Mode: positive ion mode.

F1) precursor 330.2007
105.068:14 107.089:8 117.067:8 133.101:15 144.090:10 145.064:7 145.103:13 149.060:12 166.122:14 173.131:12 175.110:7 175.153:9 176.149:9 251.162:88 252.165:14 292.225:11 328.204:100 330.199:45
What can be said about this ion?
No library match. No confident formula. Low-mass fragments fit 133.101 C10H13+. RT = 4.0 min

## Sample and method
Source: Cyanobacteria
Instrument: maXis
Data set: Cyanobacteria Plate 32 33 34
Keywords: cyanobacterial extracts
